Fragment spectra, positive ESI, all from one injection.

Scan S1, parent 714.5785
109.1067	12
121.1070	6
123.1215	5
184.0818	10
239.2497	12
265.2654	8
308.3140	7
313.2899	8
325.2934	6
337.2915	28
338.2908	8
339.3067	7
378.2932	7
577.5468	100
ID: Best ion formula, uncertain: C41H81NO6P+. This ion alone may not settle the call. Estimated probability 0.52. Eluted at 771 s.
Peaks: 313.2899: C23H37+

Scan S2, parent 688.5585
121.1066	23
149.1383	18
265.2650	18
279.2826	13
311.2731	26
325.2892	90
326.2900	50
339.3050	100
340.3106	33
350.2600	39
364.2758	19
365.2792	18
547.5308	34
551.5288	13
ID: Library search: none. Formula: undetermined. By mass alone: 149.1383 C5H17N4O+. Eluted at 763 s.

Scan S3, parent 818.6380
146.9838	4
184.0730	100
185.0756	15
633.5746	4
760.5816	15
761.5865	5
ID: Best ion formula, uncertain: C47H90NNaO6P+. This ion alone may not settle the call. Estimated probability 0.87. Eluted at 981 s.
Peaks: 146.9838: C4H4O4P+

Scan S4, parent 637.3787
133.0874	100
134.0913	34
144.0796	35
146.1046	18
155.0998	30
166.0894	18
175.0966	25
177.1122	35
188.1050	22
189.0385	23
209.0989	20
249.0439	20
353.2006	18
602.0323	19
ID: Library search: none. Formula: undetermined. Eluted at 175 s.

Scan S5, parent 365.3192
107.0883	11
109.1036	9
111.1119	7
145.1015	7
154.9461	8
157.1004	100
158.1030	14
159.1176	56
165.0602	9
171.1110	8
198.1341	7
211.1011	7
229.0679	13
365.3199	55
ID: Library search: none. Tentative formulas, best first: C27H41+ (29% of fragment height). By mass alone: 159.1176 C12H15+, 157.1004 C12H13+, 145.1015 C11H13+. Eluted at 453 s.

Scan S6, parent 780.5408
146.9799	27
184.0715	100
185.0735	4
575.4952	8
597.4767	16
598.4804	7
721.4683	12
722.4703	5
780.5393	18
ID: Best ion formula, uncertain: C42H80NNaO8P+. Estimated probability 0.62. Eluted at 733 s.

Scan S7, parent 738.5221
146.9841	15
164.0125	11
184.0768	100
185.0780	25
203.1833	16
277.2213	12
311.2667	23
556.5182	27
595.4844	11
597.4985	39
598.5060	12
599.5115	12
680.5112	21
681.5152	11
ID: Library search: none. Formula: undetermined. Eluted at 682 s.

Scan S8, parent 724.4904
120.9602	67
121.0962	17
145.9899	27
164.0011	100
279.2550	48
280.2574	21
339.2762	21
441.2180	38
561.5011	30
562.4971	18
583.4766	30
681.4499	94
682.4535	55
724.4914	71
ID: Best ion formula, uncertain: C40H71NO8P+. Estimated probability 0.58. Eluted at 975 s.
Peaks: 724.4914: precursor; 681.4499: C38H66O8P+ (C2H5N lost)

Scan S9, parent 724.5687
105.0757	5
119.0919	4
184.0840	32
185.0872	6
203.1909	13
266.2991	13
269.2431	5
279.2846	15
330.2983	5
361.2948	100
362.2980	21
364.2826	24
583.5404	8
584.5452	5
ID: Best ion formula, uncertain: C42H79NO6P+. This ion alone may not settle the call. Eluted at 740 s.

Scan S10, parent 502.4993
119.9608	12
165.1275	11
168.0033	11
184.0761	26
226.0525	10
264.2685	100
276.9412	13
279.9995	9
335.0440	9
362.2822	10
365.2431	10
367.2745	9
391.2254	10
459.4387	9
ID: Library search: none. Tentative formulas, best first: C34H64NO+ (30% of fragment height). Eluted at 649 s.

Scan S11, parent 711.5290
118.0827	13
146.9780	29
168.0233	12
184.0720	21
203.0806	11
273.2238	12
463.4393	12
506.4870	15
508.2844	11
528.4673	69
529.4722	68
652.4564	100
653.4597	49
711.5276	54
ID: Best ion formula, uncertain: C41H76O7P+. This ion alone may not settle the call. Eluted at 618 s.

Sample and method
Species: Homo sapiens
Mass spectrometer: maXis
Preparation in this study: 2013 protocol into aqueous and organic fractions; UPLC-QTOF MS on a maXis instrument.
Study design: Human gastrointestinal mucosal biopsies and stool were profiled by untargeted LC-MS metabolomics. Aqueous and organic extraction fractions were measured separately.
This injection: material: gastrointestinal mucosal biopsy or stool; method: organic extract, maXis
Project: Human dataset
